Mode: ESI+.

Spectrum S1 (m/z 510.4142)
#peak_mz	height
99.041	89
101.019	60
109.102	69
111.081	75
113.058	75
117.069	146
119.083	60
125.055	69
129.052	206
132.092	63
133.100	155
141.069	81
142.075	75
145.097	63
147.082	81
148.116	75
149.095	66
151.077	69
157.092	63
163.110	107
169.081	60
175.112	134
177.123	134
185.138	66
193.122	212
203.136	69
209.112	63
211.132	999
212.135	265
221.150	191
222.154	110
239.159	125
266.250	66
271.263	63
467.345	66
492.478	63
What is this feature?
Ion formula probably C30H56NO5+. This scan alone may not settle the call. Retention 8.5 min.
Annotated peaks: 109.102 C8H13+; 111.081 C7H11O+; 113.058 C6H9O2+; 117.069 C9H9+; 119.083 C9H11+; 129.052 C6H9O3+; 133.100 C10H13+; 141.069 C11H9+; 149.095 C10H13O+; 163.110 C11H15O+; 175.112 C12H15O+; 193.122 C12H17O2+; 211.132 C12H19O3+; 221.150 C14H21O2+; 271.263 C17H35O2+

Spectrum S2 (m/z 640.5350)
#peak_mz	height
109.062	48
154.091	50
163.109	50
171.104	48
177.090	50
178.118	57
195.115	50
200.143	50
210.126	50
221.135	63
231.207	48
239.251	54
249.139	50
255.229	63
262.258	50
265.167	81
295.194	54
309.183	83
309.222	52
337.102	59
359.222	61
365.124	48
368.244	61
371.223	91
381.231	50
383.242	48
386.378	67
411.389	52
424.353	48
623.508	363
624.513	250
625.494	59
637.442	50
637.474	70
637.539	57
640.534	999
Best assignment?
Ion formula probably C34H74NO9+. This scan alone may not settle the call. Retention 8.6 min.

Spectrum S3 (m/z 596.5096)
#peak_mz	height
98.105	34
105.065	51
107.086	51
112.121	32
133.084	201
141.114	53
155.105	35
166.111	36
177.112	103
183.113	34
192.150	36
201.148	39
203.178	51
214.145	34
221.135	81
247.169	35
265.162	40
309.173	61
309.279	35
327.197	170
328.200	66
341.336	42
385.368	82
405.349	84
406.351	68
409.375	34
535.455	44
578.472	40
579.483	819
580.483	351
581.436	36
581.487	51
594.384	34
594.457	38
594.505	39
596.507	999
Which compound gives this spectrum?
Likely formula C32H66O8 ([M+NH4]+, ion C32H70NO8+). Likely class: Organooxygen compounds. This scan alone may not settle the call. Retention 8.6 min.
Annotated peaks: 107.086 C8H11+; 155.105 C9H15O2+; 201.148 C11H21O3+; 203.178 C15H23+; 221.135 C10H21O5+; 247.169 C16H23O2+; 265.162 C12H25O6+; 309.279 C20H37O2+; 406.351 C22H48NO5+; 535.455 C30H63O7+ loss of C2H7NO; 579.483 C32H67O8+ loss of NH3
Chance of each structure for C32H66O8 [M+NH4]+: CCCCCCCCCCCCCCCCCCOCCOCCOCCOCCOCCOCCOCCO 38%; none of these 62%

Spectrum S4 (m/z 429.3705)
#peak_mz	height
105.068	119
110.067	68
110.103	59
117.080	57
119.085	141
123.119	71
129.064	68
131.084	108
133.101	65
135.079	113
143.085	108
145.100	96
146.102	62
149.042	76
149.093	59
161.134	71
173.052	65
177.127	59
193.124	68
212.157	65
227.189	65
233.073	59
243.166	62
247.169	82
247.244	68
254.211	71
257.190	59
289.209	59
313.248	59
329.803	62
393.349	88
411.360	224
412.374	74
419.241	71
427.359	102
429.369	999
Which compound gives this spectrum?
Ion formula probably C29H49O2+. Retention 8.6 min.

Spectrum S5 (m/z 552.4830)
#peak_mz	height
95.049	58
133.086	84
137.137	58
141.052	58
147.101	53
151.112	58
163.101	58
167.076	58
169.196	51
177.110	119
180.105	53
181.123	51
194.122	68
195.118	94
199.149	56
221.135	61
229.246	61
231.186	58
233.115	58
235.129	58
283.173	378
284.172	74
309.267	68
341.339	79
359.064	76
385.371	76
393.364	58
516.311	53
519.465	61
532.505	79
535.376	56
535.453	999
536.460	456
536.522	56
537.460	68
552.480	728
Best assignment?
Likely formula C30H62O7 ([M+NH4]+, ion C30H66NO7+). Likely class: Organooxygen compounds. This scan alone may not settle the call. Retention 8.6 min.
Annotated peaks: 95.049 C6H7O+; 141.052 C7H9O3+; 147.101 C7H15O3+; 151.112 C10H15O+; 169.196 C12H25+; 181.123 C11H17O2+; 199.149 C15H19+; 221.135 C10H21O5+; 283.173 C12H27O7+; 535.453 C30H63O7+ loss of NH3; 552.480 precursor
Chance of each structure for C30H62O7 [M+NH4]+: CCCCCCCCCCCCCCCCCCOCCOCCOCCOCCOCCOCCO 39%; none of these 61%

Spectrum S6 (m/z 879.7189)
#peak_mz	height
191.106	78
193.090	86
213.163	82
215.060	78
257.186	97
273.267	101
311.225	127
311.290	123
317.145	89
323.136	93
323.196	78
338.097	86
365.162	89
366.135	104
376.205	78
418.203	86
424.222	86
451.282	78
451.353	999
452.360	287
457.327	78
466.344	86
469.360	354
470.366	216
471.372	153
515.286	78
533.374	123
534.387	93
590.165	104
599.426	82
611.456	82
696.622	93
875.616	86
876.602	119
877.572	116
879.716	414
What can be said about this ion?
Ion formula probably C58H96NaO4+. This scan alone may not settle the call. Retention 8.6 min.
Annotated peaks: 191.106 C12H15O2+; 213.163 C16H21+; 311.290 C20H39O2+; 879.716 precursor

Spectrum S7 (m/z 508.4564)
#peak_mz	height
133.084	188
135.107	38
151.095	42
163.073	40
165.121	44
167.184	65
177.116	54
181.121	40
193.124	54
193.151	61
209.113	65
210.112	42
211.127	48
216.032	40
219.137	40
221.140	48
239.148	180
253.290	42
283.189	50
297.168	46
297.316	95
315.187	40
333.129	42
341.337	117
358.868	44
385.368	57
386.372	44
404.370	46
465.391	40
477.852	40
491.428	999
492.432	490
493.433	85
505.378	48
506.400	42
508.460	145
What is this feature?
[M+NH4]+ of C28H58O6; a weak lead is 2-[2-[2-[2-(2-octadecoxyethoxy)ethoxy]ethoxy]ethoxy]ethanol, CCCCCCCCCCCCCCCCCCOCCOCCOCCOCCOCCO or something close to it. Likely class: Organooxygen compounds. This scan alone may not settle the call. Retention 8.6 min.
Annotated peaks: 151.095 C6H15O4+; 239.148 C10H23O6+; 253.290 C18H37+; 404.370 C23H50NO4+; 491.428 C28H59O6+ loss of NH3; 508.460 precursor
Chance of each structure for C28H58O6 [M+NH4]+: 2-[2-[2-[2-(2-octadecoxyethoxy)ethoxy]ethoxy]ethoxy]ethanol, CCCCCCCCCCCCCCCCCCOCCOCCOCCOCCOCCO 40%; none of these 60%

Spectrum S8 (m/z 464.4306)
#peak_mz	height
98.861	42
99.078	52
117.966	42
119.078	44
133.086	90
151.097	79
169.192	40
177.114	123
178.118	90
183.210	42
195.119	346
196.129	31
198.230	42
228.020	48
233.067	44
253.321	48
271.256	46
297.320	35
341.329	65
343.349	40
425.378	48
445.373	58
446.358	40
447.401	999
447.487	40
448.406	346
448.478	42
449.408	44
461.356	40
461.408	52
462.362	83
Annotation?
[M+NH4]+ of C26H54O5; a weak lead is 2-[2-[2-(2-octadecoxyethoxy)ethoxy]ethoxy]ethanol, CCCCCCCCCCCCCCCCCCOCCOCCOCCOCCO or something close to it. Likely class: Organooxygen compounds. Retention 8.7 min.
Annotated peaks: 99.078 C6H11O+; 151.097 C6H15O4+; 183.210 C13H27+; 447.401 C26H55O5+ loss of NH3
Chance of each structure for C26H54O5 [M+NH4]+: 2-[2-[2-(2-octadecoxyethoxy)ethoxy]ethoxy]ethanol, CCCCCCCCCCCCCCCCCCOCCOCCOCCOCCO 52%; none of these 48%

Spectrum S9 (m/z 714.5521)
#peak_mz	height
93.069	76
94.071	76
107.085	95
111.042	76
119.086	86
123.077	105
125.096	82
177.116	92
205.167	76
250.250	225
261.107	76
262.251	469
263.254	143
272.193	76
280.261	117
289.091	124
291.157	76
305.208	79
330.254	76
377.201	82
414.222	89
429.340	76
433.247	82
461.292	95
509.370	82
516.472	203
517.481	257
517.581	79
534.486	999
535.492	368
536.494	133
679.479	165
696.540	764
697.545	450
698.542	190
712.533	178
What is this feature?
Probably HexCer 34:2;O3, C40H75NO9, as [M+H]+. Retention 8.7 min.
Annotated peaks: 93.069 C7H9+; 107.085 C8H11+; 111.042 C6H7O2+; 119.086 C9H11+; 125.096 C8H13O+; 250.250 C17H32N+; 262.251 C18H32N+; 280.261 C18H34NO+; 289.091 C12H17O8+; 291.157 C17H23O4+; 305.208 C19H29O3+; 509.370 C26H53O9+; 516.472 C34H62NO2+; 517.481 C31H65O5+; 534.486 C34H64NO3+; 696.540 C40H74NO8+ loss of H2O

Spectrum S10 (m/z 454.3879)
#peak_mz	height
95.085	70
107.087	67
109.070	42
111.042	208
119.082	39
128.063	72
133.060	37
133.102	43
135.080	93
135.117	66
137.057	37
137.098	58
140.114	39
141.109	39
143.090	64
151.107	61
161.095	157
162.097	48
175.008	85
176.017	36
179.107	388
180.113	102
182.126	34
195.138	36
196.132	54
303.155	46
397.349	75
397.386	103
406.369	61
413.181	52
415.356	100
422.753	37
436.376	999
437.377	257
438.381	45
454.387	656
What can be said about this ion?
Ion formula probably C27H52NO4+. This scan alone may not settle the call. Retention 8.7 min.
Annotated peaks: 95.085 C7H11+; 107.087 C8H11+; 111.042 C6H7O2+; 133.102 C10H13+; 135.080 C9H11O+; 135.117 C10H15+; 161.095 C11H13O+; 179.107 C11H15O2+; 196.132 C11H18NO2+; 406.369 C26H48NO2+ loss of CH4O2; 436.376 C27H50NO3+ loss of H2O; 454.387 precursor

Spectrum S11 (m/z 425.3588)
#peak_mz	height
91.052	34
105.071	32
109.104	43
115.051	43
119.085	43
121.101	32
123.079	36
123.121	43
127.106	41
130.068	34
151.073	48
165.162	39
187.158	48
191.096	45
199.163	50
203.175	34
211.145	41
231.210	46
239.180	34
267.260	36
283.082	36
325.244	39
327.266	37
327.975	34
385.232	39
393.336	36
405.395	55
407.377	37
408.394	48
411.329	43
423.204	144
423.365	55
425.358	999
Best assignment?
Ion formula probably C24H50NaO4+. Another ion of the same compound would help confirm this. Retention 8.7 min.

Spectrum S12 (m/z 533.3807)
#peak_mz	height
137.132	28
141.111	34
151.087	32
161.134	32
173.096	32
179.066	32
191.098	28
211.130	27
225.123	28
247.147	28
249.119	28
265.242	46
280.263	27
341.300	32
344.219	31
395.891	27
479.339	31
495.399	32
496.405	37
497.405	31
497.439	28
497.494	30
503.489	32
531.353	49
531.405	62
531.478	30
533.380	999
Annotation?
Ion formula probably C24H57N2O8S+. Another ion of the same compound would help confirm this. Retention 8.7 min.

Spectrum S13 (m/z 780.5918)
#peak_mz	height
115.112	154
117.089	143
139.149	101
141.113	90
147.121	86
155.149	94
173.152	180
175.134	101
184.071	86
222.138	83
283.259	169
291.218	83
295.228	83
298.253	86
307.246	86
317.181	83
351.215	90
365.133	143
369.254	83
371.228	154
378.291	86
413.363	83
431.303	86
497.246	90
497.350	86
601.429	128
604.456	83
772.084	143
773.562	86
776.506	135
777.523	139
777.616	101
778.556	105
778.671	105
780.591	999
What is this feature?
Ion formula probably C45H83NO7P+. Retention 8.7 min.

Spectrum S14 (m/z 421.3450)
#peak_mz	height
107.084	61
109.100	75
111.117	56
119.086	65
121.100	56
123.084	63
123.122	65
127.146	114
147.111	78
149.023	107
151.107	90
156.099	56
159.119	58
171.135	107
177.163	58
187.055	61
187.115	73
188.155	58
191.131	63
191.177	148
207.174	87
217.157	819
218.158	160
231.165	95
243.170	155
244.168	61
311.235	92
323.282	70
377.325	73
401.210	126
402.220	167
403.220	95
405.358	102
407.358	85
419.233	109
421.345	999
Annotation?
Ion formula probably C30H45O+. This scan alone may not settle the call. Retention 8.8 min.

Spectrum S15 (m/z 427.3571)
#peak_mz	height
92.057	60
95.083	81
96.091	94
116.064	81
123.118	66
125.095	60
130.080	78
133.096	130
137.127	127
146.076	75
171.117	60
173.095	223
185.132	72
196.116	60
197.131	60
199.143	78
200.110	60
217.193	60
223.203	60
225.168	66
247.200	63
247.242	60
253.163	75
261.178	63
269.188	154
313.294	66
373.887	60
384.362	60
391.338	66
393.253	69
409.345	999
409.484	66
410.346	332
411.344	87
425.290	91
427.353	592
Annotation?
Ion formula probably C29H47O2+. Retention 8.8 min.
Annotated peaks: 95.083 C7H11+; 123.118 C9H15+; 125.095 C8H13O+; 171.117 C13H15+; 173.095 C12H13O+; 185.132 C14H17+; 197.131 C15H17+; 217.193 C16H25+; 223.203 C15H27O+; 247.242 C18H31+; 269.188 C19H25O+; 391.338 C29H43+ loss of 2 H2O; 409.345 C29H45O+ loss of H2O; 427.353 precursor

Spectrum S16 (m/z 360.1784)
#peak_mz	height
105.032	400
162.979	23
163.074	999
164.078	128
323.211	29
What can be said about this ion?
[M+NH4]+ of C20H22O5; probably Di(propylene glycol) dibenzoate, CC(COCC(C)OC(=O)c1ccccc1)OC(=O)c1ccccc1 or a near isomer. Likely class: Benzene and substituted derivatives. Retention 8.8 min.
Annotated peaks: 105.032 C7H5O+; 163.074 C10H11O2+
Chance of each structure for C20H22O5 [M+NH4]+: Di(propylene glycol) dibenzoate, CC(COCC(C)OC(=O)c1ccccc1)OC(=O)c1ccccc1 34%; 2-(2-benzoyloxypropoxy)propyl benzoate, CC(COC(=O)c1ccccc1)OCC(C)OC(=O)c1ccccc1 14%; 2-(1-benzoyloxypropan-2-yloxy)propyl benzoate, CC(COC(=O)c1ccccc1)OC(C)COC(=O)c1ccccc1 6%; 3-(3-benzoyloxypropoxy)propyl benzoate, O=C(OCCCOCCCOC(=O)c1ccccc1)c1ccccc1 4%; none of these 42%

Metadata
Species: Homo sapiens
Acquired on: maXis
This injection: material: skin swab
Dataset: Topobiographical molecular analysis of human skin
